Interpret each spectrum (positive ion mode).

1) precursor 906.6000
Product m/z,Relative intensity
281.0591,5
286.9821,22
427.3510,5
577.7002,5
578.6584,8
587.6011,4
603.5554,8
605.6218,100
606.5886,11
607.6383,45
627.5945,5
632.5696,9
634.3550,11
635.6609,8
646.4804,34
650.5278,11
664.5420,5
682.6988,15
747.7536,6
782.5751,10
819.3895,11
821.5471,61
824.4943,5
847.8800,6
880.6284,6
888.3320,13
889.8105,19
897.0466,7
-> Tentative composition C47H89NO13P+. This ion alone may not settle the call. tR 86.6 min.
Assigned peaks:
  821.5471 C43H82O12P+ (loss of C4H7NO)
  782.5751 C44H80NO10+ (loss of C3H9O3P)
  664.5420 C40H75NO4P+
  646.4804 C35H69NO7P+
  634.3550 C27H57NO13P+
  607.6383 C41H83O2+
  605.6218 C41H81O2+
  578.6584 C40H84N+

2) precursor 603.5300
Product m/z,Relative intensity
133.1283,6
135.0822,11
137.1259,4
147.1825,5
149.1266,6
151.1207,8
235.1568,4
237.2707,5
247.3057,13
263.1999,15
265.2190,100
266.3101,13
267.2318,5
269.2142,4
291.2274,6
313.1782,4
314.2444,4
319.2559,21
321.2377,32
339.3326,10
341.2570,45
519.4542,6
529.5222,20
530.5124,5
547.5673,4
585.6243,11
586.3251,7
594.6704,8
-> Tentative composition C39H71O4+. Some main peaks are unassigned, so the spectrum may be mixed. tR 85.4 min.

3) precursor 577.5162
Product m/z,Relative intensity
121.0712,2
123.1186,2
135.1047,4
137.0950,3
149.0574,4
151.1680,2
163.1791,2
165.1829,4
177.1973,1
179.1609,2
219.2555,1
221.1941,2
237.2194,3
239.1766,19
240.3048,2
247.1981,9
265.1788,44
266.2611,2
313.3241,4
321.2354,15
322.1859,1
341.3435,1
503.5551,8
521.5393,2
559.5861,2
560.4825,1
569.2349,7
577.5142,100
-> Tentative composition C37H69O4+. This scan alone may not settle the call. tR 85.2 min.
Assigned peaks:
  577.5142 precursor
  265.1788 C16H25O3+
  239.1766 C18H23+
  237.2194 C16H29O+
  137.0950 C9H13O+

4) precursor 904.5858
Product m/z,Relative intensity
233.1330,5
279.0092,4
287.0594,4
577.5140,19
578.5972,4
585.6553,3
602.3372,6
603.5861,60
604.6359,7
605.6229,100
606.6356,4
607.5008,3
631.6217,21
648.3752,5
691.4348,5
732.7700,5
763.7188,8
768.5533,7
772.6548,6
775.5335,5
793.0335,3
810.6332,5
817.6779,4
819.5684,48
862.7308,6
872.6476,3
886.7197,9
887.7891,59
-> Tentative composition C47H87NO13P+. tR 85.9 min.
Assigned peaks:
  819.5684 C44H84O11P+ (loss of C3H3NO2)
  691.4348 C32H68O13P+
  605.6229 C41H81O2+
  604.6359 C41H82NO+
  603.5861 C44H75+
  577.5140 C37H69O4+

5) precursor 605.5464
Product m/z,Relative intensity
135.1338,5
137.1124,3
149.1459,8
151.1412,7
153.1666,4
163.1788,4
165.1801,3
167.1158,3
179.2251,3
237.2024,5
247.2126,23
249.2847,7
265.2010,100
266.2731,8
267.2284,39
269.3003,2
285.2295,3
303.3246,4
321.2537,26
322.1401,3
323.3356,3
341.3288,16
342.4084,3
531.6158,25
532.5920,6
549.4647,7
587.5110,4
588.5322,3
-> Tentative composition C39H73O4+. tR 87.5 min.

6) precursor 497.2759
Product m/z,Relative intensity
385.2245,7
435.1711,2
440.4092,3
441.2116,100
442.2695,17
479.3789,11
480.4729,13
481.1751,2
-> Tentatively bis(2,4-ditert-butylphenyl) hydrogen phosphate, CC(C)(C)c1ccc(OP(=O)(O)Oc2ccc(C(C)(C)C)cc2C(C)(C)C)c(C(C)(C)C)c1 (C28H43O4P, [M+Na]+). Likely class: Organic phosphoric acids and derivatives. This ion alone may not settle the call. tR 86.9 min.
Assigned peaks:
  441.2116 C24H35NaO4P+ (loss of C4H8)

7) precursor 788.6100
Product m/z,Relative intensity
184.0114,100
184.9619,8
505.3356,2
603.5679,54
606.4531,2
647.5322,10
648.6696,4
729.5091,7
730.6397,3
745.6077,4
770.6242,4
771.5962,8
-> Tentative composition C44H87NO8P+. This scan alone may not settle the call. tR 85.8 min.
Assigned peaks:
  745.6077 C43H86O7P+ (loss of HNCO)
  647.5322 C37H76O6P+ (loss of C7H11NO2)
  603.5679 C40H75O3+ (loss of C4H12NO5P)

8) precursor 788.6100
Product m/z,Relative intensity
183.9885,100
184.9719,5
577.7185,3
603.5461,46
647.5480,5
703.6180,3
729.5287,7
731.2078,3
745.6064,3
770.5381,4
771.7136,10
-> Tentative composition C44H87NO8P+. This scan alone may not settle the call. tR 86.8 min.

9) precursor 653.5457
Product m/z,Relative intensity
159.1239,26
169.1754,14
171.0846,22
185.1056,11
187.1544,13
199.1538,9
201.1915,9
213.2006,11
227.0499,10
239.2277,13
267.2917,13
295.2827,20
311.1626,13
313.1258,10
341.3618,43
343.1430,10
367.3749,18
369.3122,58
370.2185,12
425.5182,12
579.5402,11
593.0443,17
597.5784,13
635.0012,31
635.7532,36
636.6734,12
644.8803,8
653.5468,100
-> Tentative composition C43H73O4+. This scan alone may not settle the call. Some main peaks are unassigned, so the spectrum may be mixed. tR 86.2 min.

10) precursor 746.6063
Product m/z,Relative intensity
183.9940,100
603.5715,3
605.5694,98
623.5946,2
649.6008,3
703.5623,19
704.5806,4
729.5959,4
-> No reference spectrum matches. Ranked ion formulas (unconfirmed): C42H85NO7P+ (score 0.12, explains 81%). tR 85.8 min.

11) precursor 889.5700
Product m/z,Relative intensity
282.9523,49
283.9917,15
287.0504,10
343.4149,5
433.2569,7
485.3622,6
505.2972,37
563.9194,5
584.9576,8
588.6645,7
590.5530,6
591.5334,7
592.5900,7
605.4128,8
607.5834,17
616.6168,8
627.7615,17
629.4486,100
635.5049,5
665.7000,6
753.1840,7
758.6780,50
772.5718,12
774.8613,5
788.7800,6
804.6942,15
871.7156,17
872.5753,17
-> Tentatively the lipid PI 38:3 (C47H85O13P, [M+H]+). This ion alone may not settle the call. tR 86.7 min.
Assigned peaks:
  872.5753 C47H85O12P+•
  635.5049 C35H71O9+
  629.4486 C35H66O7P+
  605.4128 C32H62O8P+
  591.5334 C38H71O4+
  505.2972 C25H45O10+
  485.3622 C31H49O4+
  287.0504 C8H16O9P+
  283.9917 C7H9O10P+•

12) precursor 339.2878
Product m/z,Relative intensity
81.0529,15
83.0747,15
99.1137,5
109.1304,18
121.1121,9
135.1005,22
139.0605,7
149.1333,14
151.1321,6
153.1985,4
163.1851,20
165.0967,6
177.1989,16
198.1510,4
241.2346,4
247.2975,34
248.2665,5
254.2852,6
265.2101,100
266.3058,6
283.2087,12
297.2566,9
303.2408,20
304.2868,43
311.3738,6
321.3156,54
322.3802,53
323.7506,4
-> Tentative composition C21H39O3+. Some main peaks are unassigned, so the spectrum may be mixed. tR 85.7 min.

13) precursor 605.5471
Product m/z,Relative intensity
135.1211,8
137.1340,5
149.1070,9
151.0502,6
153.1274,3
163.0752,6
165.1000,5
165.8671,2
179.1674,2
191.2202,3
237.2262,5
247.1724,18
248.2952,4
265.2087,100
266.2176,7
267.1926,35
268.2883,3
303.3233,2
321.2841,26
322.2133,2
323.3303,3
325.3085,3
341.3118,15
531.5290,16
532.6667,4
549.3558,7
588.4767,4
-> Tentative composition C39H73O4+. tR 86.4 min.

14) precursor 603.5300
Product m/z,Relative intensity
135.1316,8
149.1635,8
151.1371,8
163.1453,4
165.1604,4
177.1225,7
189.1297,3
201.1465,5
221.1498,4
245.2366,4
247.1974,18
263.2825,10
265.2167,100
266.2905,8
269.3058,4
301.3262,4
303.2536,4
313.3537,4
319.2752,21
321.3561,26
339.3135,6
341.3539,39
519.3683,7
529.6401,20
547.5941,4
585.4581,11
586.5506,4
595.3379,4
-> Tentative composition C39H71O4+. tR 86.5 min.

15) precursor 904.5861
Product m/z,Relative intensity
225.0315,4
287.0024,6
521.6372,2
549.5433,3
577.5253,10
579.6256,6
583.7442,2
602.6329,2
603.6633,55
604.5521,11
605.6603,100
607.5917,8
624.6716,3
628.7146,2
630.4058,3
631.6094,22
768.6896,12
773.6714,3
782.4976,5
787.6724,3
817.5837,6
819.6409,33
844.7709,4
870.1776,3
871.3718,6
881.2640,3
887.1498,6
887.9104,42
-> Tentative composition C47H87NO13P+. tR 84.8 min.

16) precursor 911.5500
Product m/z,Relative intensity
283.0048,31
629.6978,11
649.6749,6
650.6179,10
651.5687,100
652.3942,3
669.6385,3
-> Likely the lipid PI 38:3 (C47H85O13P, [M+Na]+). This scan alone may not settle the call. tR 86.1 min.

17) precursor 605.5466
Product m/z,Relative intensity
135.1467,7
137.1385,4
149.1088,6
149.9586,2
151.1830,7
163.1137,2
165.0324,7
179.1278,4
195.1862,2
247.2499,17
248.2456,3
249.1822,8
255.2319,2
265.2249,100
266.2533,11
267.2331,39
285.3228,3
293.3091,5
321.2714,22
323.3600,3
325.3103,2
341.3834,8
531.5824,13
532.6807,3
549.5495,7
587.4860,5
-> Tentative composition C39H73O4+. tR 85.3 min.

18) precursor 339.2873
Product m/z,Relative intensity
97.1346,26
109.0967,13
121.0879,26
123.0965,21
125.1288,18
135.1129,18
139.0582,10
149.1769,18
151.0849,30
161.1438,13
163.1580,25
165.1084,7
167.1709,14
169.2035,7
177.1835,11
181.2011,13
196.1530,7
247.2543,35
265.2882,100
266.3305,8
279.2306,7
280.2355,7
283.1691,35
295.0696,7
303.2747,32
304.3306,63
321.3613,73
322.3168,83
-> Tentative composition C21H39O3+. Some main peaks are unassigned, so the spectrum may be mixed. tR 86.9 min.

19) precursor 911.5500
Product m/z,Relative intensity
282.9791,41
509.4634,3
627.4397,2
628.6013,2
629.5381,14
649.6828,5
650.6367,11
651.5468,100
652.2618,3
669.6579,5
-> Tentatively the lipid PI 40:7 (C49H81O13P, [M+H]+). What was isolated is the M+2 isotope of that ion. tR 87.2 min.

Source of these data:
Sample origin: Homo sapiens
Mass spectrometer: LTQ Orbitrap Velos
Preparation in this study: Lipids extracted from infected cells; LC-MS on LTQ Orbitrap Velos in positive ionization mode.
This injection: method: lipidomics, positive ionization, LTQ Orbitrap Velos; treatment: mock infection; dose: MOI 5; strain: 2B4; time: 36 h post-infection; material: cells
Dataset: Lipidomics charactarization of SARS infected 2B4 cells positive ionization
Keywords: proteomics
MassIVE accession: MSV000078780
